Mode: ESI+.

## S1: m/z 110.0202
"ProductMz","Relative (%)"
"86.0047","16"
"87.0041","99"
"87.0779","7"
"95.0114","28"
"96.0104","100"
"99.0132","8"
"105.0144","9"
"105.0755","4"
Probably not a sample metabolite as such: magnesium adduct ion, MgC2H4N3O+. This scan alone may not settle the call. Eluted at 11.0 min.

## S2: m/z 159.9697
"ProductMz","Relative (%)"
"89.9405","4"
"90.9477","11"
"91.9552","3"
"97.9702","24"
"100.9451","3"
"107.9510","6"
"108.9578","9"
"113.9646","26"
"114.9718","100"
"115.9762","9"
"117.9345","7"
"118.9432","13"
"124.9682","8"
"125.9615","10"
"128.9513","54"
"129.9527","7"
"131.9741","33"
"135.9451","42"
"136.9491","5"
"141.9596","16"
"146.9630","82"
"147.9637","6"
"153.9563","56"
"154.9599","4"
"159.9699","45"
Reads as inorganic or metal-containing ion. Eluted at 10.9 min.

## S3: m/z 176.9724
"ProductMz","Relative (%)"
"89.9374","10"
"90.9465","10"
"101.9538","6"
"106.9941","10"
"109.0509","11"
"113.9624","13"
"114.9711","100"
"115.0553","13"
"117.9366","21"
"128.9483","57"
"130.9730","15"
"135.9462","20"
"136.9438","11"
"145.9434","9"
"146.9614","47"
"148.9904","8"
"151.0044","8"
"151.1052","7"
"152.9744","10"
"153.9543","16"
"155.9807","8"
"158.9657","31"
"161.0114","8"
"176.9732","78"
Reads as inorganic or metal-containing ion. Eluted at 10.9 min.

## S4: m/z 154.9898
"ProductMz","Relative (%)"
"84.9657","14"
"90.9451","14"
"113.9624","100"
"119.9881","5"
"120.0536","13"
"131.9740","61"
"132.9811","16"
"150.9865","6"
Reads as inorganic or metal-containing ion. Eluted at 11.3 min.

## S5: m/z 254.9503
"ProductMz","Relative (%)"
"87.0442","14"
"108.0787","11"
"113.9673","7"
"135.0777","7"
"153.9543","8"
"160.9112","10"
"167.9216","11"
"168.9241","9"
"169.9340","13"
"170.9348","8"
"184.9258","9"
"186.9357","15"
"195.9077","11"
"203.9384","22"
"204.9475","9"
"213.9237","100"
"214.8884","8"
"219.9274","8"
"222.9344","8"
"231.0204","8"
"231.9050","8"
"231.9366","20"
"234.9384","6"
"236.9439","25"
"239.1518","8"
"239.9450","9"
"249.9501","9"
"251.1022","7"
Ion formula probably C7H6Cl3N2O2+. This scan alone may not settle the call. Eluted at 11.0 min.

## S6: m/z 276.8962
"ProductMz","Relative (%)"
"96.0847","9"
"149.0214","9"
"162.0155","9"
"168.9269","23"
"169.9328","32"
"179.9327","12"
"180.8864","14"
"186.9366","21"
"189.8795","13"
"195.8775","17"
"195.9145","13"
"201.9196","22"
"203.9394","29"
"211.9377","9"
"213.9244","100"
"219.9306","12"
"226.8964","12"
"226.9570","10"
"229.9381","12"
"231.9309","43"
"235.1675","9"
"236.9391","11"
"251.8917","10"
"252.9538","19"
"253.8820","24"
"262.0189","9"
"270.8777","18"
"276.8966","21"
Reads as inorganic or metal-containing ion. This scan alone may not settle the call. Eluted at 10.7 min.

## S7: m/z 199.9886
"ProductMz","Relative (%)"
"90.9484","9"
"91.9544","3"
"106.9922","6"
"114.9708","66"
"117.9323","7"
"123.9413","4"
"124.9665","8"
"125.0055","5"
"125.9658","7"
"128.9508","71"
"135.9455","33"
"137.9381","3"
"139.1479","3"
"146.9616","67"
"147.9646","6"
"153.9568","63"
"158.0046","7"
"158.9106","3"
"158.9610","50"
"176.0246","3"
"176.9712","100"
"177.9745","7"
Reads as inorganic or metal-containing ion. Eluted at 10.9 min.

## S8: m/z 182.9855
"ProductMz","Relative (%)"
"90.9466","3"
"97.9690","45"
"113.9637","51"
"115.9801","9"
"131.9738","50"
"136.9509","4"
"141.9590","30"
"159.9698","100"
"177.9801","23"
Reads as inorganic or metal-containing ion. Eluted at 10.7 min.

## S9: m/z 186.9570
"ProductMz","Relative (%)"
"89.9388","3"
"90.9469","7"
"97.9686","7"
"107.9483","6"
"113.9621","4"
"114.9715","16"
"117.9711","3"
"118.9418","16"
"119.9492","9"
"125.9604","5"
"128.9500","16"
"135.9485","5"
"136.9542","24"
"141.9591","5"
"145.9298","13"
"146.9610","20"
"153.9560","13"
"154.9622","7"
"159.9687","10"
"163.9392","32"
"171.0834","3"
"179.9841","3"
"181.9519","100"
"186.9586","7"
Reads as inorganic or metal-containing ion. Eluted at 11.2 min.

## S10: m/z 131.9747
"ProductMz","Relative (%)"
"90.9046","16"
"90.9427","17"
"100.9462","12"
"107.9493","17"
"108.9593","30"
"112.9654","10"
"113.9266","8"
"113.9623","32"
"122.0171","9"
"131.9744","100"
Probably not a sample metabolite as such: iron adduct ion, FeC2H6NO2+. This scan alone may not settle the call. Eluted at 11.1 min.

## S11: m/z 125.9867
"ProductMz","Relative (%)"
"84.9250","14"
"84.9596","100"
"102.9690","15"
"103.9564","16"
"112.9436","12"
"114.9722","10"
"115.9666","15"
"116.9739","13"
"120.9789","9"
Reads as inorganic or metal-containing ion. Eluted at 10.7 min.

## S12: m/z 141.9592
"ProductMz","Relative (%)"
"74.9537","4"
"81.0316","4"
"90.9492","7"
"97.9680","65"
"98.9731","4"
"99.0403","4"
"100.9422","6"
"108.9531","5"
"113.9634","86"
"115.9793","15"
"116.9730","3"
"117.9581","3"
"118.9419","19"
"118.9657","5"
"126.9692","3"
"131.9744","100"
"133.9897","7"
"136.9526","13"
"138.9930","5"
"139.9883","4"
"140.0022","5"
Reads as inorganic or metal-containing ion. Eluted at 10.9 min.

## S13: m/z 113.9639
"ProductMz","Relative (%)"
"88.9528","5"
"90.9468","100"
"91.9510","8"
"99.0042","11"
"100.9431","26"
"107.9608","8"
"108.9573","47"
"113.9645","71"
Reads as inorganic or metal-containing ion. Eluted at 10.8 min.

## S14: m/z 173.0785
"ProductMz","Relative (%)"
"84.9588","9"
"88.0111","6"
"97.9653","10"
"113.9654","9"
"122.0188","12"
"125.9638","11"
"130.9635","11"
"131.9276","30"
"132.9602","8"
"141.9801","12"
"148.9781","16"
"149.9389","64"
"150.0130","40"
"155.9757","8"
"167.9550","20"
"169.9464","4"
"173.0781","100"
Ion formula probably C6H14NaO4+. This scan alone may not settle the call. Some main peaks are unassigned, so the spectrum may be mixed. Eluted at 11.3 min.

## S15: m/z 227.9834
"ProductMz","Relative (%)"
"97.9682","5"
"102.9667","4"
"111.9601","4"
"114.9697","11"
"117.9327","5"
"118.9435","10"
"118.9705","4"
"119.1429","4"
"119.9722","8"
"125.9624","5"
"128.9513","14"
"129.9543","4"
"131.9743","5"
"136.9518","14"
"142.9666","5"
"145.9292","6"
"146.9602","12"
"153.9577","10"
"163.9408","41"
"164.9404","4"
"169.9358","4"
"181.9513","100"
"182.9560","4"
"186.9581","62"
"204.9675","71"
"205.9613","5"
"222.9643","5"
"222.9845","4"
Reads as inorganic or metal-containing ion. Eluted at 11.0 min.

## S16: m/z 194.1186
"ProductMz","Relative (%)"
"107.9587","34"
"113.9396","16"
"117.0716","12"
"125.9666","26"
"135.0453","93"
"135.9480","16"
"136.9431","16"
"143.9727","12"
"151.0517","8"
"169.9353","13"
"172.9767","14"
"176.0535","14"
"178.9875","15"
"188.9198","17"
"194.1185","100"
Ion formula C11H16NO2+; adduct and structure open. This scan alone may not settle the call. Eluted at 11.1 min.

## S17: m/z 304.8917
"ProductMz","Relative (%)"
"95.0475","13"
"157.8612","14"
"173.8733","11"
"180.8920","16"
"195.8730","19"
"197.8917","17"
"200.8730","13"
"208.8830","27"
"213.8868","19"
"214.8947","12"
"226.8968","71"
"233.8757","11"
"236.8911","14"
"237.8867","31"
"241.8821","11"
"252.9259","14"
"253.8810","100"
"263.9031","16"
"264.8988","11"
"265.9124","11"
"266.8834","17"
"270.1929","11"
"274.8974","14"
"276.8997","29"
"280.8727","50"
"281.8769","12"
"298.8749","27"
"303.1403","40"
Reads as inorganic or metal-containing ion. This scan alone may not settle the call. Eluted at 11.1 min.

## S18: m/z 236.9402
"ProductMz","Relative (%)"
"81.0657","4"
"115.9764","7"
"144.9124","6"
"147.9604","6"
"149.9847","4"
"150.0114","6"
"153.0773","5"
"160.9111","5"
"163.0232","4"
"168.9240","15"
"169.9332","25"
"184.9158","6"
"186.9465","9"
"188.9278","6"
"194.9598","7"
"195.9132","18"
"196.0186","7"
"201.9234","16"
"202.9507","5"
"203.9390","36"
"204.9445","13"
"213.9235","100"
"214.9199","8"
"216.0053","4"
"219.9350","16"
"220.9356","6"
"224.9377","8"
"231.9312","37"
Reads as inorganic or metal-containing ion. Eluted at 10.7 min.

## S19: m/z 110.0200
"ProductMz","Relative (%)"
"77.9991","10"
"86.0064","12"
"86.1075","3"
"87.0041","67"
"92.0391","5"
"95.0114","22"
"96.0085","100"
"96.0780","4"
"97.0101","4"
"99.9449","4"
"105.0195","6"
Probably not a sample metabolite as such: magnesium adduct ion, MgC2H7O2Na+. This scan alone may not settle the call. Eluted at 10.7 min.

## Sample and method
Instrument: maXis
Sample: method: RP C18 LC-MS/MS positive, maXis qTOF; run type: blank
Dataset: AMG 500 antibiotics 09222016
